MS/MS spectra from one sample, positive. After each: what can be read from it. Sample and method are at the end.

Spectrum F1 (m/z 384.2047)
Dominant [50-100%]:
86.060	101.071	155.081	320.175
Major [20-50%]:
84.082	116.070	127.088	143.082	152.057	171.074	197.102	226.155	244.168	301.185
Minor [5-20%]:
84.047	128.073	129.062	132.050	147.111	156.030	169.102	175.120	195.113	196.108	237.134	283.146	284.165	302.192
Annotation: By mass alone: 169.102 C13H13+, 116.070 C5H10NO2+, 101.071 C4H9N2O+, 86.060 C4H8NO+. No confident formula. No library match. Retention time: 1.0 min.

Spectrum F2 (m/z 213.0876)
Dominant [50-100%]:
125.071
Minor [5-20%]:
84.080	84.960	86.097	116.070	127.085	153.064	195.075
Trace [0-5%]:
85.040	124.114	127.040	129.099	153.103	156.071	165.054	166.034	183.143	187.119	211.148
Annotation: Peaks explained: 125.071 C6H9N2O+, 116.070 C5H10NO2+, 85.040 C3H5N2O+, 84.080 C5H10N+. Tentative composition C9H13N2O4+. Retention time: 1.0 min.

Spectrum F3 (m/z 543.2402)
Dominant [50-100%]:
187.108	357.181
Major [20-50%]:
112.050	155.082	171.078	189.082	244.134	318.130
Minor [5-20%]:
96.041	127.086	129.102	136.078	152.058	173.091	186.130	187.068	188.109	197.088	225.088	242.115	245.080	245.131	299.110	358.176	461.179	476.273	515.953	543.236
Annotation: C22H35N6O10+; most likely C22H34N6O10 as [M+H]+. No structure assigned. A better scan would help confirm this. Retention time: 1.0 min.

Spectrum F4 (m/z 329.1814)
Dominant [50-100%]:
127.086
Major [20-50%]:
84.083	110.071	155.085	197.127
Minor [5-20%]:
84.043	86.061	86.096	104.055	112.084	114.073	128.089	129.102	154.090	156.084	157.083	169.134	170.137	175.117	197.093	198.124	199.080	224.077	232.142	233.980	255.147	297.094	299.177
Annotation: Tentative composition C14H25N4O5+. A better scan would help confirm this. Retention time: 1.0 min.

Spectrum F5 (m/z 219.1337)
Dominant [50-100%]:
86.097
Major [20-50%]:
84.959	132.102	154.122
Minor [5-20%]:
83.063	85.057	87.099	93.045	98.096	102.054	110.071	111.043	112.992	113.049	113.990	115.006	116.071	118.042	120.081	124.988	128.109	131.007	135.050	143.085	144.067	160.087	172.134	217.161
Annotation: The ion is C9H19N2O4+. Retention time: 1.1 min.

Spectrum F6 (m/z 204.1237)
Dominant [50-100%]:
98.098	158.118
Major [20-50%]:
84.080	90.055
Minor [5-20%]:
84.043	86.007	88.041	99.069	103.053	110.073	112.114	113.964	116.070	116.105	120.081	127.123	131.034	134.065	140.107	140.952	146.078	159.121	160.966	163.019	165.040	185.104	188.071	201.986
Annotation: Losses from the precursor: CH2O2 to 158.118. Peaks explained: 158.118 C8H16NO2+, 116.070 C5H10NO2+, 90.055 C3H8NO2+, 84.080 C5H10N+. The ion is C9H18NO4+. Retention time: 1.1 min.

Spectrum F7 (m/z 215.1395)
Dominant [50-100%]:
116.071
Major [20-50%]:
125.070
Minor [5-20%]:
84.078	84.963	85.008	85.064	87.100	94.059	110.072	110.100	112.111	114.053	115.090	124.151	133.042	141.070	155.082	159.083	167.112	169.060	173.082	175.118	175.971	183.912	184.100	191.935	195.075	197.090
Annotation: Fragments: 116.071 C5H10NO2+, 85.064 C5H9O+. C10H19N2O3+; most likely C10H18N2O3 as [M+H]+. No structure assigned. Retention time: 1.1 min.

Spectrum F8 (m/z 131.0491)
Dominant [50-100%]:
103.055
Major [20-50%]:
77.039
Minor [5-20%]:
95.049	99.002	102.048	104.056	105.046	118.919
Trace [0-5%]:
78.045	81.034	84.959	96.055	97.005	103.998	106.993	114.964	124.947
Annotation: Losses from the precursor: CO to 103.055. The ion is C9H7O+. A better scan would help confirm this. Retention time: 1.1 min.

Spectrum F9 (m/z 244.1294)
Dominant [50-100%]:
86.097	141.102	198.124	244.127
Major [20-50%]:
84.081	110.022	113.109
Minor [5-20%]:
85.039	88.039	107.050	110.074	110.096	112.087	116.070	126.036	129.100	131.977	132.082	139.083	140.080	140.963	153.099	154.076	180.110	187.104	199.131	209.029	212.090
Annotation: Losses from the precursor: CH2O2 to 198.124, C5H8O4 to 112.087. By mass alone: 116.070 C5H10NO2+, 110.096 C7H12N+, 88.039 C3H6NO2+, 86.097 C5H12N+, 84.081 C5H10N+. Often a marker: 86.097 (leucine or isoleucine immonium), 84.081 (lysine or pipecolate immonium); isomers are possible. Formula candidates: C10H18N3O4+ 0.88. Top candidate: [M+H]+ of C10H17N3O4. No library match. Retention time: 1.2 min.

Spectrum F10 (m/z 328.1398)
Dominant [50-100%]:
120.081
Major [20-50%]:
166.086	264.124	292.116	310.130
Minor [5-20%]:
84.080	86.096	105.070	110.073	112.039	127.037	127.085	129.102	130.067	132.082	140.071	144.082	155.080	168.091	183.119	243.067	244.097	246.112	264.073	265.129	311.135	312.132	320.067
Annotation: Losses from the precursor: H2O to 310.130, CH2O2 + H2O to 264.124, C6H10O5 to 166.086. Fragments: 310.130 C15H20NO6+, 292.116 C15H18NO5+, 264.124 C14H18NO4+, 166.086 C9H12NO2+, 120.081 C8H10N+, 86.096 C5H12N+. C15H22NO7+; most likely C15H21NO7 as [M+H]+. No structure assigned. Retention time: 1.2 min.

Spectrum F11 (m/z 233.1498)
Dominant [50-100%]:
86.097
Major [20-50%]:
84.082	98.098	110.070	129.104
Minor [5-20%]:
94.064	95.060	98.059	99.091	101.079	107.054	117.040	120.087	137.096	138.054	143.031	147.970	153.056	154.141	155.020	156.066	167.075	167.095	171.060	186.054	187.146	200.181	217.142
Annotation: C10H21N2O4+; most likely C10H20N2O4 as [M+H]+. No structure assigned. Retention time: 1.2 min.

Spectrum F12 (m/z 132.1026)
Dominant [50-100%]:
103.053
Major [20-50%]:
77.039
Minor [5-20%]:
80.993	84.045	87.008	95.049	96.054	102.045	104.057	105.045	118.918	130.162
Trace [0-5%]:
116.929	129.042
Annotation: Tentative composition C6H14NO2+. A better scan would help confirm this. Much of the strong signal is not assigned to this ion. Retention time: 1.2 min.

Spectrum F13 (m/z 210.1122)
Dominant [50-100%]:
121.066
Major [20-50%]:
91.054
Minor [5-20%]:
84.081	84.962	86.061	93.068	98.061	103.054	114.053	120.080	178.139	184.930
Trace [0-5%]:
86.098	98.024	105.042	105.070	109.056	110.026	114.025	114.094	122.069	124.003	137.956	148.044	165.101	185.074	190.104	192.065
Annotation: The ion is C11H16NO3+. A better scan would help confirm this. Retention time: 1.2 min.

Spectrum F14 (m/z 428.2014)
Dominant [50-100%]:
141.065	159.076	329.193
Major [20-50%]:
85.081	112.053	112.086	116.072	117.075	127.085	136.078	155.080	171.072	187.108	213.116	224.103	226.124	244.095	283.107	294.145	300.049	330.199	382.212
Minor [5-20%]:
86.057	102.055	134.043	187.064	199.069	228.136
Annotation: By mass alone: 159.076 C6H11N2O3+, 112.086 C5H10N3+, 102.055 C4H8NO2+. No confident formula. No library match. Retention time: 1.2 min.

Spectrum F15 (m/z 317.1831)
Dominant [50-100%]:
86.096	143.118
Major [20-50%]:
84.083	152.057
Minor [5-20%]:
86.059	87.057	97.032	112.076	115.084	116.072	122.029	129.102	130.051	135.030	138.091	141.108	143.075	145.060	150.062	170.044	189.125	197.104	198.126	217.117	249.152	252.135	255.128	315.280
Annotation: C13H25N4O5+; most likely C13H24N4O5 as [M+H]+. No structure assigned. A better scan would help confirm this. Retention time: 1.2 min.
Candidates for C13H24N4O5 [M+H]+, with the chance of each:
Gly-Leu-Gln, CC(C)CC(NC(=O)CN)C(=O)NC(CCC(N)=O)C(=O)O 0.12
Gly-Ile-Gln, CCC(C)C(NC(=O)CN)C(=O)NC(CCC(N)=O)C(=O)O 0.09
not listed 0.79

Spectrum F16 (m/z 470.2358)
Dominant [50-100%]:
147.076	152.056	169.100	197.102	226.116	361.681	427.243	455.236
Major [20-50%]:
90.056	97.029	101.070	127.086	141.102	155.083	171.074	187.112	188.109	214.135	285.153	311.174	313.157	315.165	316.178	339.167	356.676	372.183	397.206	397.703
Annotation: By mass alone: 169.100 C13H13+, 147.076 C5H11N2O3+, 141.102 C7H13N2O+, 101.070 C4H9N2O+, 90.056 C3H8NO2+. No confident formula. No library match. Retention time: 1.2 min.

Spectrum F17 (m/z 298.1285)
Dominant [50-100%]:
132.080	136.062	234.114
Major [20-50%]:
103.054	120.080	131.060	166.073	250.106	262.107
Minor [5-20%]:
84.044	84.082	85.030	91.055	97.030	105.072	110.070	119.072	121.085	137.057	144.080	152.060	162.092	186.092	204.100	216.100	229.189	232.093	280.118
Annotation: Losses from the precursor: H2O to 280.118, 2 H2O to 262.107, CH2O2 + H2O to 234.114. Assigned ions: 234.114 C13H16NO3+, 132.080 C9H10N+, 120.080 C8H10N+. C14H20NO6+; most likely C14H19NO6 as [M+H]+. No structure assigned. Retention time: 1.3 min.
Candidates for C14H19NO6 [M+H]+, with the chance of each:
O=C(O)C(Cc1ccccc1)NCC(=O)C(O)C(O)CO 0.22
O=C(O)C(Cc1ccccc1)NCC1(O)OCC(O)C1O 0.10
O=CC(NC(Cc1ccccc1)C(=O)O)C(O)C(O)CO (in silico) 0.03
not listed 0.65

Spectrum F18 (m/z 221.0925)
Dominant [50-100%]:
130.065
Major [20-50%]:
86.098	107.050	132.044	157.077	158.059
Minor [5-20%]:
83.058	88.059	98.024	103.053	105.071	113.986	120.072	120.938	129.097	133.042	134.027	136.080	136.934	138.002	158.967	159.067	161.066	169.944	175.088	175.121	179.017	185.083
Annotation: Losses from the precursor: CH2O2 to 175.088, CH2O2 + H2O to 157.077. Tentative composition C11H13N2O3+. Retention time: 1.3 min.

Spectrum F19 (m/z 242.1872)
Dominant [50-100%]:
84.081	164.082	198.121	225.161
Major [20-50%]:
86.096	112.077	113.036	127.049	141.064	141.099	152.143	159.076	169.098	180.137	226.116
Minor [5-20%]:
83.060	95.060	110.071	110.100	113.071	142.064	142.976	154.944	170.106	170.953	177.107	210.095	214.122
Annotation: Losses from the precursor: NH3 to 225.161. Tentative composition C12H24N3O2+. A better scan would help confirm this. Much of the strong signal is not assigned to this ion. Retention time: 1.3 min.

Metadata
Acquired on: maXis
Medium: fecal culture medium with bile salts
Time: 72 h anaerobic incubation
Run type: medium control
Method: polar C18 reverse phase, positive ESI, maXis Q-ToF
Extract: methanol
Strain: Prevotella amnii CRIS 21A_A
Data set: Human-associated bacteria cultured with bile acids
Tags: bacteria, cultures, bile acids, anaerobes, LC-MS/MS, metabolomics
